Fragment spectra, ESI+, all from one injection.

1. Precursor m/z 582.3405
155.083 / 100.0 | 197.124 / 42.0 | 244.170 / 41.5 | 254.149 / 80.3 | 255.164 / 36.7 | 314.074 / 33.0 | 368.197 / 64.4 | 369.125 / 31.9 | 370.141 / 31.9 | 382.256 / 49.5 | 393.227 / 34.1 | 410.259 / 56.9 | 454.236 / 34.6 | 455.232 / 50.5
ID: No formula scored well. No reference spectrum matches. Elutes at 2.1 min.

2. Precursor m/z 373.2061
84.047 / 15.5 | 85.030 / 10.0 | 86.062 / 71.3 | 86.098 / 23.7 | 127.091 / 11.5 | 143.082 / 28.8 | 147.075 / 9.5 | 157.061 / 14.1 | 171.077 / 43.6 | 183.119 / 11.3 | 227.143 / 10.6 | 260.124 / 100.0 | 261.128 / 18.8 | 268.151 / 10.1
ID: Low-mass fragments fit 143.082 C6H11N2O2+, 86.098 C5H12N+, 86.062 C4H8NO+, 85.030 C4H5O2+. No formula scored well. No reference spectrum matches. Elutes at 2.1 min.

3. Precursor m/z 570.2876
102.055 / 35.4 (C4H8NO2+) | 129.104 / 50.1 (C6H13N2O+) | 141.106 / 31.8 | 155.082 / 51.4 (C7H11N2O2+) | 187.109 / 99.1 (C8H15N2O3+) | 226.117 / 41.3 | 244.130 / 100.0 | 256.129 / 88.8 (C11H18N3O4+) | 268.131 / 36.8 | 299.174 / 34.9 | 366.179 / 62.0 | 384.195 / 32.0 (C21H26N3O4+) | 412.217 / 33.1 (C13H30N7O8+) | 570.289 / 42.2 (C24H40N7O9+ precursor)
ID: Likely formula C24H39N7O9 ([M+H]+, ion C24H40N7O9+). This scan alone may not settle the call. Estimated probability 0.89. Elutes at 2.2 min.

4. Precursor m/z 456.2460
84.081 / 22.1 (C5H10N+) | 86.061 / 63.1 (C4H8NO+) | 86.097 / 44.3 (C5H12N+) | 110.072 / 30.4 (C5H8N3+) | 116.071 / 73.2 (C5H10NO2+) | 127.087 / 100.0 (C6H11N2O+) | 129.103 / 30.7 (C6H13N2O+) | 143.083 / 41.9 (C6H11N2O2+) | 143.119 / 32.3 (C7H15N2O+) | 155.082 / 49.0 (C7H11N2O2+) | 171.078 / 91.1 (C7H11N2O3+) | 173.093 / 65.5 (C7H13N2O3+) | 213.122 / 38.1 (C8H15N5O2+•) | 286.141 / 60.2 (C12H20N3O5+)
ID: Likely formula C20H33N5O7 ([M+H]+, ion C20H34N5O7+). Estimated probability 0.88. Elutes at 2.4 min.

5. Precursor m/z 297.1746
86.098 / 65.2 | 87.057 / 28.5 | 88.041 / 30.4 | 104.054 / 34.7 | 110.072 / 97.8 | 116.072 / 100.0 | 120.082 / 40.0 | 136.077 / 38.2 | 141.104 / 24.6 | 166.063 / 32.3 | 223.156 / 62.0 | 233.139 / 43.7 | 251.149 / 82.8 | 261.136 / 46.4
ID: Low-mass fragments fit 120.082 C8H10N+, 88.041 C3H6NO2+, 86.098 C5H12N+. No formula scored well. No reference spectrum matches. Elutes at 2.5 min.

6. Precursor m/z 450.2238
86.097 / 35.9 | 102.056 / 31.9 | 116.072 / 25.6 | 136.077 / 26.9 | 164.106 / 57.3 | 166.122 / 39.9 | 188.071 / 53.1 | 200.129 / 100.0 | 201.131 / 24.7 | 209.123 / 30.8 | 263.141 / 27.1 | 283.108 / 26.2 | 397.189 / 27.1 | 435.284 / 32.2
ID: Low-mass fragments fit 136.077 C8H10NO+, 116.072 C5H10NO2+, 102.056 C4H8NO2+, 86.097 C5H12N+. No formula scored well. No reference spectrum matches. Elutes at 2.6 min.

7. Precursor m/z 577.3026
86.098 / 16.0 | 110.072 / 5.4 (C5H8N3+) | 116.073 / 10.1 | 169.135 / 4.5 (C9H17N2O+) | 187.144 / 9.5 (C9H19N2O2+) | 197.132 / 3.7 | 215.138 / 5.1 | 365.195 / 4.6 | 457.262 / 6.8 (C25H35N3O5+•) | 457.770 / 4.6 | 458.266 / 3.9 | 528.770 / 3.4 | 529.277 / 3.7 (C26H37N6O6+) | 577.303 / 100.0 (C27H41N6O8+ precursor)
ID: Likely formula C27H40N6O8 ([M+H]+, ion C27H41N6O8+). This scan alone may not settle the call. Estimated probability 0.72. Elutes at 2.6 min.

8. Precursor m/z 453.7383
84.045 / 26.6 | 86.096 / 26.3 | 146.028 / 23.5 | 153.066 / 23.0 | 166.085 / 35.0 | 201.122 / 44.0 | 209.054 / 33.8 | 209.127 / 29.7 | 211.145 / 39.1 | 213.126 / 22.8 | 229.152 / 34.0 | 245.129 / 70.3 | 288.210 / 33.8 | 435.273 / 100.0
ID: Low-mass fragments fit 86.096 C5H12N+, 84.045 C4H6NO+. No formula scored well. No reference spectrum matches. Elutes at 2.7 min.

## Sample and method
Species: Bacteroides eggerthii
Mass spectrometer: maXis
Sample metadata: time: 72 h anaerobic incubation; material: bacterial culture; method: polar C18 reverse phase, positive ESI, maXis Q-ToF; medium: fecal culture medium with bile salts; strain: Bacteroides eggerthii 1_2_48FAA; extract: methanol
Project: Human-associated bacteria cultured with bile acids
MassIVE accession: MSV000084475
